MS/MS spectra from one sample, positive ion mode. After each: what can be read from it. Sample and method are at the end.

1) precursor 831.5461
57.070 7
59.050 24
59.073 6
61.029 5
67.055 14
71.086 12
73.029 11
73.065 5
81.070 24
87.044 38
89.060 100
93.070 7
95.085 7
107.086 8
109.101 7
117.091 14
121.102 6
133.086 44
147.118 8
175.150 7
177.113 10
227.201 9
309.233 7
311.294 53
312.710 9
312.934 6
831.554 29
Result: Fragments with one fitting formula: 147.118 C11H15+, 121.102 C9H13+, 117.091 C6H13O2+, 109.101 C8H13+, 107.086 C8H11+, 95.085 C7H11+, 93.070 C7H9+, 89.060 C4H9O2+, 87.044 C4H7O2+, 81.070 C6H9+, 73.065 C4H9O+, 73.029 C3H5O2+, 71.086 C5H11+, 67.055 C5H7+, 61.029 C2H5O2+, 59.050 C3H7O+, 57.070 C4H9+. No formula scored well. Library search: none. Observed at 9.2 min.

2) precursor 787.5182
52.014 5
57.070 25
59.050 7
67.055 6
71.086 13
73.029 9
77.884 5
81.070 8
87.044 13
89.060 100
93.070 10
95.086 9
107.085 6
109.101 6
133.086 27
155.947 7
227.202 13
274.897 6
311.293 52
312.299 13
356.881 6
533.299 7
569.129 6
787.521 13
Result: Fragments with one fitting formula: 109.101 C8H13+, 107.085 C8H11+, 95.086 C7H11+, 93.070 C7H9+, 89.060 C4H9O2+, 87.044 C4H7O2+, 81.070 C6H9+, 73.029 C3H5O2+, 71.086 C5H11+, 67.055 C5H7+, 59.050 C3H7O+, 57.070 C4H9+. No formula scored well. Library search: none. Observed at 9.2 min.

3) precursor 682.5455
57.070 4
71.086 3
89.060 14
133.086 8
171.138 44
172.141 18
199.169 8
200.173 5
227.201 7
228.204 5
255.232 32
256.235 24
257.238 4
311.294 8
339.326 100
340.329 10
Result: Likely formula C36H72O10 ([M+NH4]+, ion C36H76NO10+). This scan alone may not settle the call. Estimated probability 0.80. Observed at 9.4 min.
Annotated peaks: m/z 339.326 C22H43O2+; m/z 311.294 C20H39O2+; m/z 255.232 C16H31O2+; m/z 227.201 C14H27O2+; m/z 199.169 C12H23O2+; m/z 171.138 C10H19O2+
Candidates for C36H72O10 [M+NH4]+, with the chance of each: CCCCCCCCCCCCCCCCCCCC(=O)OCCOCCOCCOCCOCCOCCOCCOCCO (in silico) 13%; CCCCCCCCC=CCCCCCCCCOCCOCCOCCOCCOCCOCCOCCOCCOCCO 4%; something else 83%

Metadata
Mass spectrometer: Q Exactive
Run type: blank
Method: C18 RP-UHPLC Q Exactive positive
Dataset: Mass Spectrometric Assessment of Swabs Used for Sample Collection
Keywords: Swab, metabolomics, GNPS, feces
